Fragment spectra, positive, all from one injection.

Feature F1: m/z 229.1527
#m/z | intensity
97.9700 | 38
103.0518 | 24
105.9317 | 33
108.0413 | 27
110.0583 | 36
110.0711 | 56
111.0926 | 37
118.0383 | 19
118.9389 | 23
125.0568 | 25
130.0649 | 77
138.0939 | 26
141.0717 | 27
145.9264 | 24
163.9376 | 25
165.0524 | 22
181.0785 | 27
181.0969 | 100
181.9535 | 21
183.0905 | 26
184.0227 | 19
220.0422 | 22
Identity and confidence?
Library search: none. Candidate ion formulas, none certain: C11H21N2O3+, score 0.12. Retention time: 257 s.

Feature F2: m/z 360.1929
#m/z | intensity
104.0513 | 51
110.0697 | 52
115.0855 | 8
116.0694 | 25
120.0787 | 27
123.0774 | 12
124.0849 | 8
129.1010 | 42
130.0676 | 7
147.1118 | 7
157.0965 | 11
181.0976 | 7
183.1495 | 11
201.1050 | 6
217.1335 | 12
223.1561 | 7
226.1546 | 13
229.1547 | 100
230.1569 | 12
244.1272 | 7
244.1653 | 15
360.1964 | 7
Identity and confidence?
Ion formula probably C19H26N3O4+. A better scan would help confirm this. (p = 0.69). Retention time: 258 s.
Candidates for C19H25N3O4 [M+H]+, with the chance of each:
  Phe-Pro-Pro, NC(Cc1ccccc1)C(=O)N1CCCC1C(=O)N1CCCC1C(=O)O (0.24)
  Pro-Phe-Pro, O=C(NC(Cc1ccccc1)C(=O)N1CCCC1C(=O)O)C1CCCN1 (0.12)
  not listed (0.64)

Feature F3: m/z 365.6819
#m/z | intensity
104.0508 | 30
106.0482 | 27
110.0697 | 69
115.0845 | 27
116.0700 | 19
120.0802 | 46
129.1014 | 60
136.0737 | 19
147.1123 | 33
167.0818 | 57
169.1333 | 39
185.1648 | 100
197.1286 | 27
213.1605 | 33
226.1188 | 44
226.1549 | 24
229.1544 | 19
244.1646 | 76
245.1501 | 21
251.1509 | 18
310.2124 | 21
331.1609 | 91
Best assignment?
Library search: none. No formula scored well. By mass alone: 116.0700 C5H10NO2+, 115.0845 C5H11N2O+, 106.0482 C3H8NO3+. Retention time: 259 s.

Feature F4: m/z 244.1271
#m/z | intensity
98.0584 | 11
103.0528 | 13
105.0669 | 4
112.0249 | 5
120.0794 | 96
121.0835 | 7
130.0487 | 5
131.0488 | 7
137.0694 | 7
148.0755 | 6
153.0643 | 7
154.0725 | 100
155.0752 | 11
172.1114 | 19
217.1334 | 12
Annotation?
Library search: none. Candidate ion formulas, none certain: C10H18N3O4+, score 0.13. Retention time: 269 s.

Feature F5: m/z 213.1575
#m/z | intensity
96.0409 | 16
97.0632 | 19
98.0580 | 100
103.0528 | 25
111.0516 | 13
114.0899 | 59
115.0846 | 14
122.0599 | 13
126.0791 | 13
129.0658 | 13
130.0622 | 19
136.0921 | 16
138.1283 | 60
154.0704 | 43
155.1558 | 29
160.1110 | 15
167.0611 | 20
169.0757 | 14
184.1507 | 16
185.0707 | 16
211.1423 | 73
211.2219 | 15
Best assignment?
Ion formula probably C11H21N2O2+. A better scan would help confirm this. Retention time: 270 s.

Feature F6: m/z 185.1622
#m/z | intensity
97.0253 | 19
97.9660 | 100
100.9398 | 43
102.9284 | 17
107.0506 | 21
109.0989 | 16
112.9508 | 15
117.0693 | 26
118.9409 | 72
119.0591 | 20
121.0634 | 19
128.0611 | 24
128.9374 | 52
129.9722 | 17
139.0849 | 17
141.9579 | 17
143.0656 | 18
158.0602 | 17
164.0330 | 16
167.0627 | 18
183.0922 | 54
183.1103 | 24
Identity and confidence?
Ion formula probably C10H21N2O+. A better scan would help confirm this. Much of the strong signal is not assigned to this ion. Retention time: 270 s.

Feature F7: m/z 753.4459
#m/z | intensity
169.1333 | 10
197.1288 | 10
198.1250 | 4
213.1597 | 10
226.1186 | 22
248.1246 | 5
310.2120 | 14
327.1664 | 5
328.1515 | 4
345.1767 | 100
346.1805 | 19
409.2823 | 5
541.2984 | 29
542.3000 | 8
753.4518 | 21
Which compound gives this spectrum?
C35H61N8O10+; most likely C35H60N8O10 as [M+H]+. No structure assigned. (p = 0.80). Retention time: 273 s.
Candidates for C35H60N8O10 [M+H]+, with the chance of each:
  CC(C)CC(NC(=O)C(N)C(C)C)C(=O)N1CCCC1C(=O)NC(C(=O)N1CCCC1C(=O)NC(CCC(N)=O)C(=O)NC(C(=O)O)C(C)O)C(C)C (in silico) (0.06)
  CCC(C)C(NC(=O)C(N)C(C)C)C(=O)N1CCCC1C(=O)NC(C(=O)N1CCCC1C(=O)NC(CCC(N)=O)C(=O)NC(C(=O)O)C(C)O)C(C)C (in silico) (0.04)
  not listed (0.90)

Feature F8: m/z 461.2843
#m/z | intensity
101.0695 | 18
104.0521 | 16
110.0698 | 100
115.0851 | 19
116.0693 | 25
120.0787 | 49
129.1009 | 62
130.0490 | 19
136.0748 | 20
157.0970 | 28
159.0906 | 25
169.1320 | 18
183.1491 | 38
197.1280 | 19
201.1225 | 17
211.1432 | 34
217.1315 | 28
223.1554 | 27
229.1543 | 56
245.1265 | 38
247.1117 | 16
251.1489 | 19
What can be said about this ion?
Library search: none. Candidate ion formulas, none certain: C22H41N2O8+, score 0.12. By mass alone: 116.0693 C5H10NO2+, 115.0851 C5H11N2O+, 101.0695 C4H9N2O+. Retention time: 274 s.

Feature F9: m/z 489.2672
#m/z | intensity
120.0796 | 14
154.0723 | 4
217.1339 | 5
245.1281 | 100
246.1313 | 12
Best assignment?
[M+H]+ of C25H36N4O6; a weak lead is CC(C)CC(N)C(=O)N1CCCC1C(=O)NC(Cc1ccc(O)cc1)C(=O)N1CCCC1C(=O)O or something close to it. Likely class: Polypeptides. A better scan would help confirm this. (p = 0.52). Retention time: 274 s.
Candidates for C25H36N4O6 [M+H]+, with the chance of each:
  CC(C)CC(N)C(=O)N1CCCC1C(=O)NC(Cc1ccc(O)cc1)C(=O)N1CCCC1C(=O)O (0.30)
  CCC(C)C(N)C(=O)N1CCCC1C(=O)NC(Cc1ccc(O)cc1)C(=O)N1CCCC1C(=O)O (in silico) (0.05)
  not listed (0.65)

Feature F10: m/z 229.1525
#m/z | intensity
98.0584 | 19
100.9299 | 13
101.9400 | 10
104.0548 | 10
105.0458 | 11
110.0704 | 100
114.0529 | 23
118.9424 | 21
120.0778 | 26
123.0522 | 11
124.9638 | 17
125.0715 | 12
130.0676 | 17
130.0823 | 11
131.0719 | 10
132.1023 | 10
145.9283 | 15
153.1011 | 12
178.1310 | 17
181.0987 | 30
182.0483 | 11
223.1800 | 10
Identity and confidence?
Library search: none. Candidate ion formulas, none certain: C11H21N2O3+, score 0.09. By mass alone: 132.1023 C6H14NO2+. Retention time: 283 s.

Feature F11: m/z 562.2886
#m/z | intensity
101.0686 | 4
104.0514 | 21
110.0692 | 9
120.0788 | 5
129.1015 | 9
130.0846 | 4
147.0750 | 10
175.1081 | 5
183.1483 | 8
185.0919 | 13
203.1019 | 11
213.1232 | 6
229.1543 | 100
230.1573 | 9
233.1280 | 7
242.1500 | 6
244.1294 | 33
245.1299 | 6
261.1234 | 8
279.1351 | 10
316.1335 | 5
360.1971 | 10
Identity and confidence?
C24H44N5O8S+; most likely C24H43N5O8S as [M+H]+. No structure assigned. A better scan would help confirm this. (p = 0.84). Retention time: 283 s.

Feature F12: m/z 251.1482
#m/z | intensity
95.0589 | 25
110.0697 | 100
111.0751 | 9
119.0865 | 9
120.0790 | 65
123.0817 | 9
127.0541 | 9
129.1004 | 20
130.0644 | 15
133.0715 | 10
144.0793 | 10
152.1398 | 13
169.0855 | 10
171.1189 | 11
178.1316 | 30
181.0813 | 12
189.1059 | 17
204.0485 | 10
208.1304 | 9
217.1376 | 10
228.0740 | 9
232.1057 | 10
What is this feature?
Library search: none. No formula scored well. By mass alone: 130.0644 C9H8N+. Possible markers: 130.0644 (indole methylene). Retention time: 286 s.

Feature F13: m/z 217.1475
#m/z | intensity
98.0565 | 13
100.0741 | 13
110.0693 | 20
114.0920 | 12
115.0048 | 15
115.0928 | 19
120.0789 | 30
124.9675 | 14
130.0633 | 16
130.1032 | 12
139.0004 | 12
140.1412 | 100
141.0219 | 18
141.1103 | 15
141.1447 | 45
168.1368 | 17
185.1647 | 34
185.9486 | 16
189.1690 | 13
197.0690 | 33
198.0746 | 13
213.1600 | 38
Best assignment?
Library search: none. No formula scored well. By mass alone: 140.1412 C9H18N+. Retention time: 288 s.

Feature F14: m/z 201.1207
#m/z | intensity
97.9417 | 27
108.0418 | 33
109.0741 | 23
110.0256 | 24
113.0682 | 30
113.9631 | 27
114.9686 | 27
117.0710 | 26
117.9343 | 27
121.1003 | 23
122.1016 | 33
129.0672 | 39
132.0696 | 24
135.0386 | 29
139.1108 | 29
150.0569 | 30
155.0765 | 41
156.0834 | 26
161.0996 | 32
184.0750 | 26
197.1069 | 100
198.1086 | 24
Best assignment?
Ion formula probably C9H17N2O3+. May be an in-source fragment. Much of the strong signal is not assigned to this ion. Retention time: 292 s.

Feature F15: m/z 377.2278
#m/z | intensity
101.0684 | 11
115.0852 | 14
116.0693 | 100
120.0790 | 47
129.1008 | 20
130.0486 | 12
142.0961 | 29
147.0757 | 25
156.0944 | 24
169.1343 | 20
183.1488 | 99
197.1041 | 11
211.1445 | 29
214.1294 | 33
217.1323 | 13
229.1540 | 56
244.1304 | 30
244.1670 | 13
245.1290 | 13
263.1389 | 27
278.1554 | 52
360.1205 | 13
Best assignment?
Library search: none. No formula scored well. By mass alone: 116.0693 C5H10NO2+, 115.0852 C5H11N2O+, 101.0684 C4H9N2O+. Retention time: 292 s.

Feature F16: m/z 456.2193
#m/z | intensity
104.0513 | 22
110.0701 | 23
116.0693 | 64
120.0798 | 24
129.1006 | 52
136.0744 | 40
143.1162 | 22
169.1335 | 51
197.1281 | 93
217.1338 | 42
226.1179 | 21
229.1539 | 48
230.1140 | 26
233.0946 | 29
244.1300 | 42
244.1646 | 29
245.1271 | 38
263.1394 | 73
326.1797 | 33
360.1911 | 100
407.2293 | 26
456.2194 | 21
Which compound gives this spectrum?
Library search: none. No formula scored well. By mass alone: 169.1335 C9H17N2O+, 116.0693 C5H10NO2+. Retention time: 293 s.

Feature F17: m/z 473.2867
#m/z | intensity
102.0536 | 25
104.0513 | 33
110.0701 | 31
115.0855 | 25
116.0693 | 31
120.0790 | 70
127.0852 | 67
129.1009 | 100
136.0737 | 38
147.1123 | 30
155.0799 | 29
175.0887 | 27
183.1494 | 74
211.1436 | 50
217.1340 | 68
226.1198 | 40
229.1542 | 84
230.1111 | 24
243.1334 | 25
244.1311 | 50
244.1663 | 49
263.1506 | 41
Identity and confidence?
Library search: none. No formula scored well. By mass alone: 116.0693 C5H10NO2+, 115.0855 C5H11N2O+, 102.0536 C4H8NO2+. Retention time: 297 s.

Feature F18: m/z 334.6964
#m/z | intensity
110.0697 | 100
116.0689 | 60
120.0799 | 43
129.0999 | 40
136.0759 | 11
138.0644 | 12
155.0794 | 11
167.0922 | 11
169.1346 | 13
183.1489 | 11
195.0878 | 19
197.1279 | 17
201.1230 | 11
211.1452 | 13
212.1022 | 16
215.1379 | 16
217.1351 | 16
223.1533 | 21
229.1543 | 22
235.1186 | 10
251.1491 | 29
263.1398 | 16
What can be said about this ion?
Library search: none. No formula scored well. By mass alone: 116.0689 C5H10NO2+. Retention time: 297 s.

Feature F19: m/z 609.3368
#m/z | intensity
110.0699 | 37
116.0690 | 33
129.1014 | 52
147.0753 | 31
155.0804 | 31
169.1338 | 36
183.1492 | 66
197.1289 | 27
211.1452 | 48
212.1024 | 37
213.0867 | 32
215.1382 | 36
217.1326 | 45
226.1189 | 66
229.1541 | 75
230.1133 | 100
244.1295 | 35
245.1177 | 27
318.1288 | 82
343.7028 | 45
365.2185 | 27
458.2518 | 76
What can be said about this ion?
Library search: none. No formula scored well. By mass alone: 169.1338 C9H17N2O+, 116.0690 C5H10NO2+. Retention time: 302 s.

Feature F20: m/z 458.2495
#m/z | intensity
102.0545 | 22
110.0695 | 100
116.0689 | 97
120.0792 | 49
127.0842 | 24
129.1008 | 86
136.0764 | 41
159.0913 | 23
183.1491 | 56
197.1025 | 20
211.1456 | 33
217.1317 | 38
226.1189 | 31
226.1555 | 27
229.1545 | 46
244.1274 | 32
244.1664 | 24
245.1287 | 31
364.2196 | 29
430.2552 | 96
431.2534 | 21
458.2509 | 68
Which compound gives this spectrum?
Ion formula probably C22H32N7O4+. A better scan would help confirm this. (p = 0.69). Retention time: 304 s.

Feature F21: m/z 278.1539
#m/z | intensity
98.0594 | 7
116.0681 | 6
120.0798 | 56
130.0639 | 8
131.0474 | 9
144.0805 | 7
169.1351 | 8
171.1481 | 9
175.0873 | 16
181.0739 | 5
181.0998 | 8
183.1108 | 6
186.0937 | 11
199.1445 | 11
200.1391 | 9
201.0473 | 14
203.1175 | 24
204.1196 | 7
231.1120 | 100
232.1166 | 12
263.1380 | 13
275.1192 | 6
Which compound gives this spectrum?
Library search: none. Candidate ion formulas, none certain: C19H20NO+, score 0.65. The first would be C19H19NO as [M+H]+. Retention time: 305 s.

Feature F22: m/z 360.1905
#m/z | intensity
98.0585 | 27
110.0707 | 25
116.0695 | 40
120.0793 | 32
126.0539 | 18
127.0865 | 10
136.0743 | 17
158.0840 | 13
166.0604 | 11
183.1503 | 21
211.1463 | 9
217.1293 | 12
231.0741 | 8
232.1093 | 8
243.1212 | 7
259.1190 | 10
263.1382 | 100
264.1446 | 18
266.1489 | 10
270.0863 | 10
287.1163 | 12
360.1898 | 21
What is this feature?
Ion formula probably C19H26N3O4+. A better scan would help confirm this. (p = 0.63). Retention time: 312 s.
Candidates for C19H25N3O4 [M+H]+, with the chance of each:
  Pro-Pro-Phe, O=C(O)C(Cc1ccccc1)NC(=O)C1CCCN1C(=O)C1CCCN1 (0.21)
  Pro-Phe-Pro, O=C(NC(Cc1ccccc1)C(=O)N1CCCC1C(=O)O)C1CCCN1 (0.05)
  Phe-Pro-Pro, NC(Cc1ccccc1)C(=O)N1CCCC1C(=O)N1CCCC1C(=O)O (0.03)
  not listed (0.71)

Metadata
Listed for the study as a whole: Xenorhabdus, Photorhabdus
Mass spectrometer: impact
Preparation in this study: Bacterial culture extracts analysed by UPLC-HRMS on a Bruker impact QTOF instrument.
Data set: Xenorhabdus Photorhabdus GoetheUni
